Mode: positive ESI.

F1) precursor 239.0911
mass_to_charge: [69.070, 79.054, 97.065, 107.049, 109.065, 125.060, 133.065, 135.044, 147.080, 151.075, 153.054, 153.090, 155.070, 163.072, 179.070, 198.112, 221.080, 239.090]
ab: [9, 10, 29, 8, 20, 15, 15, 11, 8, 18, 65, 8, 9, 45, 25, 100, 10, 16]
ann: ["C5H9+", "C6H7+", "C6H9O+", "C7H7O+", "C7H9O+", "C7H9O2+", "C9H9O+", "C8H7O2+", "C10H11O+", "C9H11O2+", "C8H9O3+", "C9H13O2+", "C8H11O3+", null, "C10H11O3+", null, "C12H13O4+", "C12H15O5+ precursor"]
Annotation: Ion C12H15O5+, likely [M+H]+ of C12H14O5; structure open. Eluted at 3.2 min.

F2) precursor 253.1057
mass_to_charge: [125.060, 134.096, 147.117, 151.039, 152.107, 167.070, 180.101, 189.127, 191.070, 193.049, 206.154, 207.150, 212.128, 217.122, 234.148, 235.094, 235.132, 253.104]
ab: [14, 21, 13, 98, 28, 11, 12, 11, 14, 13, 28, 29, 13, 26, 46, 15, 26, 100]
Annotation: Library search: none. Formula: undetermined. Mass differences fit H2O to 235.094. Small ions: 167.070 C9H11O3+, 147.117 C11H15+, 134.096 C9H12N+, 125.060 C7H9O2+. Eluted at 3.3 min.

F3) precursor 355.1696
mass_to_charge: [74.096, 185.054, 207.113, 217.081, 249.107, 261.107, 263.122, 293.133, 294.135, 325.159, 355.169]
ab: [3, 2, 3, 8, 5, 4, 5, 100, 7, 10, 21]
ann: [null, null, null, null, "C8H14N6NaO2+", null, "C9H16N6NaO2+", "C10H18N6NaO3+", null, "C11H22N6NaO4+", "C12H24N6NaO5+ precursor"]
Annotation: Best ion formula, uncertain: C12H24N6NaO5+. Eluted at 3.3 min.
Ranked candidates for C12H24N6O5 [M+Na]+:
COCN(COC)c1nc(NCO)nc(N(COC)COC)n1, p=0.20
COCNc1nc(N(CO)COC)nc(N(COC)COC)n1, p=0.15
something else, p=0.65

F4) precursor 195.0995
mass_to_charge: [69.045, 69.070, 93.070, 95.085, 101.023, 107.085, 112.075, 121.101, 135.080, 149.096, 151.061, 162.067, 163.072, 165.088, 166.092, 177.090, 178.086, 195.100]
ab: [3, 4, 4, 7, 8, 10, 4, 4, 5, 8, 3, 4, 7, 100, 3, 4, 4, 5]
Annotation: Best ion formula, uncertain: C11H15O3+. Eluted at 3.3 min.

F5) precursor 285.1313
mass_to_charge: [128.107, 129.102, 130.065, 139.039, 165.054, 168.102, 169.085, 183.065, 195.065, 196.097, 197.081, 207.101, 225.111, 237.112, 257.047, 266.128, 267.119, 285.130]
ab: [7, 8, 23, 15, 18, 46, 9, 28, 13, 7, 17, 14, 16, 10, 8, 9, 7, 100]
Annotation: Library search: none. Formula: undetermined. Mass differences fit C2H4O2 to 225.111. Small ions: 139.039 C7H7O3+, 130.065 C9H8N+, 129.102 C6H13N2O+, 128.107 C7H14NO+. Often a marker: 130.065 (indole methylene); isomers are possible. Eluted at 3.3 min.

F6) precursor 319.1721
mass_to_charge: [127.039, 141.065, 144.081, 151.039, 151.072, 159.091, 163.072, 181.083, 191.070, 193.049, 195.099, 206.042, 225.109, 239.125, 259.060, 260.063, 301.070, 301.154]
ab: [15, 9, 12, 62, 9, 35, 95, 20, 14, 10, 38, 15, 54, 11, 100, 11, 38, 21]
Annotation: Best ion formula, uncertain: C13H28NaO7+. This ion alone may not settle the call. Some main peaks are unassigned, so the spectrum may be mixed. Eluted at 3.3 min.

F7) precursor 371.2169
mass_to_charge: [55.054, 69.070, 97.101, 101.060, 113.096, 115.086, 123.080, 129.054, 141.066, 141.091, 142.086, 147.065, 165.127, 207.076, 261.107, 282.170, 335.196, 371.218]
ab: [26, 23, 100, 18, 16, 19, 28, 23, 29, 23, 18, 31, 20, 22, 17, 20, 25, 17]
ann: ["C4H7+", "C5H9+", "C7H13+", "C5H9O2+", "C7H13O+", "C5H11N2O+", "C8H11O+", "C6H9O3+", "C6H9N2O2+", "C8H13O2+", "C7H12NO2+", "C6H11O4+", "C11H17O+", null, "C10H17N2O6+", "C15H24NO4+", "C18H27N2O4+", "C18H31N2O6+ precursor"]
Annotation: Best ion formula, uncertain: C18H31N2O6+. This ion alone may not settle the call. Eluted at 3.3 min.

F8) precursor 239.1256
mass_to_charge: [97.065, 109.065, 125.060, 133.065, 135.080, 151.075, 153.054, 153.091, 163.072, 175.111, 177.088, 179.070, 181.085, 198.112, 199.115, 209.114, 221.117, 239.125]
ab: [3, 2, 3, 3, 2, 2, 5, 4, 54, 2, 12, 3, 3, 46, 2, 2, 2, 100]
ann: ["C6H9O+", null, "C7H9O2+", "C9H9O+", null, null, null, "C9H13O2+", "C8H12NaO2+", null, "C9H14NaO2+", null, null, null, null, "C10H18NaO3+", null, "C11H20NaO4+ precursor"]
Annotation: Best ion formula, uncertain: C11H20NaO4+. This ion alone may not settle the call. Eluted at 3.3 min.

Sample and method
Organism: Alternaria
Acquired on: Q Exactive
Preparation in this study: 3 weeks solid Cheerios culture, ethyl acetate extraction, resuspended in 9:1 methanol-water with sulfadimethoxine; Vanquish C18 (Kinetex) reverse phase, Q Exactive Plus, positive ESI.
Extract: ethyl acetate
Material: fungal culture extract
Method: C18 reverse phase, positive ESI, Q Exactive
Time: 3 weeks
Title: Chemical and Genetic Fungal Diversity
MassIVE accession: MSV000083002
